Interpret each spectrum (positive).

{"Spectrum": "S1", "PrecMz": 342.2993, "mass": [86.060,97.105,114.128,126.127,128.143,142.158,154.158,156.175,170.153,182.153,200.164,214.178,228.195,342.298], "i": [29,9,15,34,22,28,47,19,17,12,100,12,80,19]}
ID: Formula candidates: C20H40NO3+ 0.70. If right, neutral C20H39NO3, [M+H]+. Assuming C20H40NO3+: assigned ions: 228.195 C13H26NO2+, 214.178 C12H24NO2+, 200.164 C11H22NO2+, 182.153 C11H20NO+, 170.153 C10H20NO+, 156.175 C10H22N+, 154.158 C10H20N+, 142.158 C9H20N+, 128.143 C8H18N+, 126.127 C8H16N+, 114.128 C7H16N+, 86.060 C4H8NO+. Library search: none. Eluted at 518 s.

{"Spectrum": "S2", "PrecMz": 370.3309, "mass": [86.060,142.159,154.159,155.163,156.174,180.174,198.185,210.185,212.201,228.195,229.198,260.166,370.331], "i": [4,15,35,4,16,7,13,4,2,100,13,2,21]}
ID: Ion C22H44NO3+, likely [M+H]+ of C22H43NO3; structure open. Estimated probability 0.81. Eluted at 565 s.
Peak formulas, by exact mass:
- 370.331 C22H44NO3+ (precursor)
- 228.195 C13H26NO2+
- 210.185 C13H24NO+
- 198.185 C12H24NO+
- 180.174 C12H22N+
- 156.174 C10H22N+
- 154.159 C10H20N+
- 142.159 C9H20N+

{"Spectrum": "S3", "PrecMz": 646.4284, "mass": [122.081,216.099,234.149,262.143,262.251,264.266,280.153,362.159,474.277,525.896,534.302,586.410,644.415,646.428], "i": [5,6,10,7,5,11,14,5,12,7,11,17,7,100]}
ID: Tentative composition C35H61NNaO8+. A better scan would help confirm this. Estimated probability 0.65. Eluted at 578 s.
Peak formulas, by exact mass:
- 646.428 C35H61NNaO8+ (precursor)
- 534.302 C27H45NNaO8+
- 474.277 C25H41NNaO6+
- 362.159 C17H25NNaO6+
- 262.143 C15H20NO3+
- 234.149 C14H20NO2+
- 122.081 C4H12NO3+

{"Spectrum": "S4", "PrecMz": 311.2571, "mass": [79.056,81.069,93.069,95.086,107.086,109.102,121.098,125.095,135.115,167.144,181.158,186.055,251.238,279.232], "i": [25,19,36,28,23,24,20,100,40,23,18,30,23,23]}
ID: Probably FA 18:2;O methyl ester, C19H34O3, as [M+H]+. Estimated probability 0.83. Eluted at 502 s.
Peak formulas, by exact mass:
- 279.232 C18H31O2+ (CH4O lost)
- 251.238 C17H31O+ (C2H4O2 lost)
- 181.158 C12H21O+
- 135.115 C10H15+
- 125.095 C8H13O+
- 109.102 C8H13+
- 107.086 C8H11+
- 95.086 C7H11+
- 93.069 C7H9+
- 81.069 C6H9+

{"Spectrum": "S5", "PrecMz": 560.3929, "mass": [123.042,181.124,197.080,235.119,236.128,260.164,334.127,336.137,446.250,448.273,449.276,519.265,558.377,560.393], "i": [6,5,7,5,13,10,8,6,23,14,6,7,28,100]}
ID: Tentative composition C33H54NO6+. A better scan would help confirm this. Estimated probability 0.77. Eluted at 581 s.
Peak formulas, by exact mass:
- 560.393 C33H54NO6+ (precursor)
- 446.250 C25H36NO6+
- 334.127 C17H20NO6+
- 260.164 C16H22NO2+
- 236.128 C13H18NO3+
- 197.080 C10H13O4+

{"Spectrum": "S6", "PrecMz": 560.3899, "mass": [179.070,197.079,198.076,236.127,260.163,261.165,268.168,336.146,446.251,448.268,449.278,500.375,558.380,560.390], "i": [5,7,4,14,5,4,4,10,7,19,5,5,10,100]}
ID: Tentative composition C33H54NO6+. A better scan would help confirm this. Estimated probability 0.74. Eluted at 580 s.
Peak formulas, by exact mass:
- 560.390 C33H54NO6+ (precursor)
- 500.375 C31H50NO4+ (C2H4O2 lost)
- 448.268 C25H38NO6+
- 446.251 C25H36NO6+
- 336.146 C17H22NO6+
- 268.168 C18H22NO+
- 261.165 C20H21+
- 260.163 C16H22NO2+
- 236.127 C13H18NO3+
- 198.076 C9H12NO4+
- 197.079 C10H13O4+
- 179.070 C10H11O3+

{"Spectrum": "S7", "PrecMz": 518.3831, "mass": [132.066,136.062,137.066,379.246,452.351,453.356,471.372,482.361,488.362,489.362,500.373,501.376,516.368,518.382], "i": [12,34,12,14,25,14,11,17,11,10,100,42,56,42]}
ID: Tentative composition C31H52NO5+. A better scan would help confirm this. Estimated probability 0.78. Eluted at 532 s.
Peak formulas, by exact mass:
- 518.382 C31H52NO5+ (precursor)
- 500.373 C31H50NO4+ (H2O lost)
- 482.361 C31H48NO3+ (2 H2O lost)
- 453.356 C27H49O5+ (C4H3N lost)
- 452.351 C30H46NO2+ (CH6O3 lost)
- 379.246 C22H35O5+
- 132.066 C5H10NO3+

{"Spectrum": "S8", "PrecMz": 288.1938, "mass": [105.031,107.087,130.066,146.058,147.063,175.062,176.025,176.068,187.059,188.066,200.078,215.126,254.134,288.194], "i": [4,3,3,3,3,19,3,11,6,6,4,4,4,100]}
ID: Tentative composition C18H26NO2+. Eluted at 568 s.

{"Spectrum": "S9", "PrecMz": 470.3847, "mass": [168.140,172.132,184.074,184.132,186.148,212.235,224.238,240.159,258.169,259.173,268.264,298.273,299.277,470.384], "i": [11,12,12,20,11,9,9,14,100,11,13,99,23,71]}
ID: Formula candidates: C27H52NO5+ 0.37. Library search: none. Eluted at 527 s.

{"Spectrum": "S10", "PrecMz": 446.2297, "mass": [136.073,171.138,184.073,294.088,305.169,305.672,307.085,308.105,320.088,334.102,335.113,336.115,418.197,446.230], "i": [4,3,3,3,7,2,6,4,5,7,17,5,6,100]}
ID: Losses from the precursor: C2H4 to 418.197. Formula: undetermined. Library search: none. Eluted at 511 s.

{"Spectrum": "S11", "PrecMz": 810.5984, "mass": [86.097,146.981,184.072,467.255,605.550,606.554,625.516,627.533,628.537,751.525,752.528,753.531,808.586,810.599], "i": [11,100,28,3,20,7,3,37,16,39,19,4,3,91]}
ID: Composition C46H85NO8P+; not identified further. A better scan would help confirm this. Estimated probability 0.90. Eluted at 538 s.
Peak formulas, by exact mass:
- 810.599 C46H85NO8P+ (precursor)
- 751.525 C43H76O8P+ (C3H9N lost)
- 627.533 C41H71O4+
- 605.550 C39H73O4+
- 184.072 C5H15NO4P+
- 86.097 C5H12N+

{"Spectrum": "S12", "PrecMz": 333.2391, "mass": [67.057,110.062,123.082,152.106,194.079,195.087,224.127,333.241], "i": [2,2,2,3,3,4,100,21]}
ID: Composition C19H34NaO3+; not identified further. This ion alone may not settle the call. Much of the strong signal is not assigned to this ion. Eluted at 502 s.

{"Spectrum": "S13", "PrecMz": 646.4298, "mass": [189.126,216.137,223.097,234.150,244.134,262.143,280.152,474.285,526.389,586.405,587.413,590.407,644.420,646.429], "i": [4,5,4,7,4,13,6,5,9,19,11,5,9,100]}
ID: Ion C35H61NNaO8+, likely [M+Na]+ of C35H61NO8; structure open. A better scan would help confirm this. Estimated probability 0.72. Eluted at 583 s.
Peak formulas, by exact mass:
- 646.429 C35H61NNaO8+ (precursor)
- 590.407 C34H56NO7+ (CH5NaO lost)
- 586.405 C33H57NNaO6+ (C2H4O2 lost)
- 474.285 C25H41NNaO6+
- 262.143 C15H20NO3+
- 244.134 C15H18NO2+
- 223.097 C12H15O4+

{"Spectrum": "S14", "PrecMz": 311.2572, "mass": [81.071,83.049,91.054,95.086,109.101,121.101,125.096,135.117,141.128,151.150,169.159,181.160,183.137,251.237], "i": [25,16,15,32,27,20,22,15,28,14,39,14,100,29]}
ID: Ion C19H35O3+, likely [M+H]+ of C19H34O3; structure open. Estimated probability 0.73. Eluted at 503 s.
Peak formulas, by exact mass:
- 251.237 C17H31O+ (C2H4O2 lost)
- 183.137 C11H19O2+
- 169.159 C11H21O+
- 141.128 C9H17O+
- 135.117 C10H15+
- 125.096 C8H13O+
- 121.101 C9H13+
- 109.101 C8H13+
- 95.086 C7H11+
- 91.054 C7H7+
- 83.049 C5H7O+
- 81.071 C6H9+

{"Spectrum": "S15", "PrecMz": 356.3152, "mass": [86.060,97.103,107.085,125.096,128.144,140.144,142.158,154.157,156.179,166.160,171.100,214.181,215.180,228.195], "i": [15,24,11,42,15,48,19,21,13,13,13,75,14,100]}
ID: Tentative composition C21H42NO3+. Estimated probability 0.54. Eluted at 543 s.
Peak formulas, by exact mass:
- 228.195 C13H26NO2+
- 214.181 C12H24NO2+
- 171.100 C9H15O3+
- 166.160 C11H20N+
- 154.157 C10H20N+
- 142.158 C9H20N+
- 140.144 C9H18N+
- 128.144 C8H18N+
- 125.096 C8H13O+
- 107.085 C8H11+
- 86.060 C4H8NO+

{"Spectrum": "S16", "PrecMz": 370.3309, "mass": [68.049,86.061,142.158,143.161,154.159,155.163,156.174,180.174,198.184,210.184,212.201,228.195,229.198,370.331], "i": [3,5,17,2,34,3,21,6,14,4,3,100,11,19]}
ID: Ion C22H44NO3+, likely [M+H]+ of C22H43NO3; structure open. Estimated probability 0.81. Eluted at 566 s.
Peak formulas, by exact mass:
- 370.331 C22H44NO3+ (precursor)
- 228.195 C13H26NO2+
- 198.184 C12H24NO+
- 180.174 C12H22N+
- 156.174 C10H22N+
- 154.159 C10H20N+
- 142.158 C9H20N+
- 86.061 C4H8NO+

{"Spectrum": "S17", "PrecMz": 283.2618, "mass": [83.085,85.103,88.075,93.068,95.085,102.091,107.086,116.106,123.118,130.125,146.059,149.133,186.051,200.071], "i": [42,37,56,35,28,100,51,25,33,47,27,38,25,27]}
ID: Tentative composition C18H35O2+. Much of the strong signal is not assigned to this ion. Eluted at 547 s.

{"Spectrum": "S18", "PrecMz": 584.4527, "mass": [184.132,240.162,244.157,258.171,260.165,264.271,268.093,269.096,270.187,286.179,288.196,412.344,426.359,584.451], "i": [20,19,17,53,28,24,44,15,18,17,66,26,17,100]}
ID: Formula: undetermined. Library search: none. Eluted at 559 s.

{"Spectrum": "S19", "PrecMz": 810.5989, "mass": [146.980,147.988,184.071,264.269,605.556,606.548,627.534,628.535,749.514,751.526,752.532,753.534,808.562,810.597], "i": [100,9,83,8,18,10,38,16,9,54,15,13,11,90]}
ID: Composition C44H86NNaO8P+; not identified further. Estimated probability 0.95. Eluted at 576 s.
Peak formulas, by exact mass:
- 810.597 C44H86NNaO8P+ (precursor)
- 753.534 C41H79NaO8P+ (C3H7N lost)
- 751.526 C41H77NaO8P+ (C3H9N lost)
- 264.269 C18H34N+

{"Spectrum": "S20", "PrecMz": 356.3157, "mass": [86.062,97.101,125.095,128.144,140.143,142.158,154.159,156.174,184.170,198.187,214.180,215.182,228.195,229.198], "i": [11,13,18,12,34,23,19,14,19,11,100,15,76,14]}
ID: Tentative composition C21H42NO3+. Estimated probability 0.54. Eluted at 545 s.
Peak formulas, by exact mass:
- 228.195 C13H26NO2+
- 214.180 C12H24NO2+
- 184.170 C11H22NO+
- 156.174 C10H22N+
- 154.159 C10H20N+
- 142.158 C9H20N+
- 140.143 C9H18N+
- 128.144 C8H18N+
- 125.095 C8H13O+
- 97.101 C7H13+

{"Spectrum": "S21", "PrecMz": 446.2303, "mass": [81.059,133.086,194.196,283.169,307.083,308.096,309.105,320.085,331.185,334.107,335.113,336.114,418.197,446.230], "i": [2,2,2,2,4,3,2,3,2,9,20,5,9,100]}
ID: Losses from the precursor: C2H4 to 418.197. Formula: undetermined. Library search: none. Eluted at 512 s.

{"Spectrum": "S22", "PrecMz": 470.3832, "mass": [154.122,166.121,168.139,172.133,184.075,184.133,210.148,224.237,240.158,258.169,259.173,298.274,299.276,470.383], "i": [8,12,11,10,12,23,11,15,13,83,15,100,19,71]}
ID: Formula candidates: C27H52NO5+ 0.66. Assuming C27H52NO5+: peaks explained: 298.274 C18H36NO2+, 258.169 C13H24NO4+, 240.158 C13H22NO3+, 224.237 C15H30N+, 210.148 C12H20NO2+, 184.133 C10H18NO2+, 172.133 C9H18NO2+, 166.121 C10H16NO+, 154.122 C9H16NO+. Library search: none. Eluted at 528 s.

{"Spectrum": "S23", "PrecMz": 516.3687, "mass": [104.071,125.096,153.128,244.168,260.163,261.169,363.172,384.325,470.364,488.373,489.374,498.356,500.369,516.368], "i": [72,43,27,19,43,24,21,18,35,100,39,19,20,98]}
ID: Losses from the precursor: H2O to 498.356, CO to 488.373, CH2O2 to 470.364, C5H8O4 to 384.325. Formula candidates: C31H50NO5+ 0.74. Assuming C31H50NO5+: fragment formulas: 498.356 C31H48NO4+, 488.373 C30H50NO4+, 470.364 C30H48NO3+, 384.325 C26H42NO+, 261.169 C13H25O5+, 260.163 C16H22NO2+, 244.168 C16H22NO+, 153.128 C10H17O+, 125.096 C8H13O+, 104.071 C4H10NO2+. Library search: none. Eluted at 558 s.

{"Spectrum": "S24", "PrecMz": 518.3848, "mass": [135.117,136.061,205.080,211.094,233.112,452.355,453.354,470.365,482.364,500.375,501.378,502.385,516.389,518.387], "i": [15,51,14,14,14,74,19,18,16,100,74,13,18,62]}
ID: Tentative composition C31H52NO5+. A better scan would help confirm this. Estimated probability 0.74. Eluted at 522 s.
Peak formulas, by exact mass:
- 518.387 C31H52NO5+ (precursor)
- 500.375 C31H50NO4+ (H2O lost)
- 482.364 C31H48NO3+ (2 H2O lost)
- 470.365 C30H48NO3+ (CH4O2 lost)
- 453.354 C27H49O5+ (C4H3N lost)
- 452.355 C30H46NO2+ (CH6O3 lost)
- 136.061 C4H10NO4+
- 135.117 C10H15+

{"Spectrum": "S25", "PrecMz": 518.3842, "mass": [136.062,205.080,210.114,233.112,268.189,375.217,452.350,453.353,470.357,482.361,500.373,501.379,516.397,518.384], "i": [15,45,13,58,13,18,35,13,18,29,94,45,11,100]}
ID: Tentative composition C31H52NO5+. Estimated probability 0.64. Eluted at 517 s.
Peak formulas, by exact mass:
- 518.384 C31H52NO5+ (precursor)
- 500.373 C31H50NO4+ (H2O lost)
- 482.361 C31H48NO3+ (2 H2O lost)
- 470.357 C30H48NO3+ (CH4O2 lost)
- 452.350 C30H46NO2+ (CH6O3 lost)
- 375.217 C22H31O5+
- 268.189 C15H26NO3+

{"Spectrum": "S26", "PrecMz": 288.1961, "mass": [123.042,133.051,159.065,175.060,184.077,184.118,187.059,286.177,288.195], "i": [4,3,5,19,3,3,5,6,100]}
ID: Composition C18H26NO2+; not identified further. A better scan would help confirm this. Eluted at 574 s.

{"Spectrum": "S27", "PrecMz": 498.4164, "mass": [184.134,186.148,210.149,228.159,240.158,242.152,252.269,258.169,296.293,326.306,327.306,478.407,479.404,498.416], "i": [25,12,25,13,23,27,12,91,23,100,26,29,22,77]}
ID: Losses from the precursor: HF to 478.407. Formula candidates: C29H56NO5+ 0.21. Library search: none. Eluted at 573 s.

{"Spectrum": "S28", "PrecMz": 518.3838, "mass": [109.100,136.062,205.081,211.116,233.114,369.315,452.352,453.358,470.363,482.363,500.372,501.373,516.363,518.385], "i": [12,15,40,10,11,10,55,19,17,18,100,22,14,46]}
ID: Tentative composition C31H52NO5+. Estimated probability 0.79. Eluted at 519 s.
Peak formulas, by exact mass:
- 518.385 C31H52NO5+ (precursor)
- 500.372 C31H50NO4+ (H2O lost)
- 482.363 C31H48NO3+ (2 H2O lost)
- 470.363 C30H48NO3+ (CH4O2 lost)
- 452.352 C30H46NO2+ (CH6O3 lost)
- 369.315 C26H41O+
- 109.100 C8H13+

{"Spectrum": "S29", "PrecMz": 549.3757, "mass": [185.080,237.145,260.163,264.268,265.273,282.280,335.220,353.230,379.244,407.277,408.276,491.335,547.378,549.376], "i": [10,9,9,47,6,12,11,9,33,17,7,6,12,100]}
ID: Tentative composition C32H53O7+. A better scan would help confirm this. Eluted at 569 s.

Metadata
Source: Pseudomonas aeruginosa
Acquired on: impact
Preparation in this study: Cultures disrupted, extracted with 1:1 ethyl acetate/methanol, dried, resuspended in methanol with glycocholic acid; Bruker Maxis II qTOF, C18 column, 9 min water-acetonitrile gradient, positive ESI data-dependent MS/MS.
Sample: setting: static 24-well plate, 37 C; medium: Soothill artificial sputum medium; porcine gastric mucin % w/v: 0.5; strain: PAO1; time: 72 h
Data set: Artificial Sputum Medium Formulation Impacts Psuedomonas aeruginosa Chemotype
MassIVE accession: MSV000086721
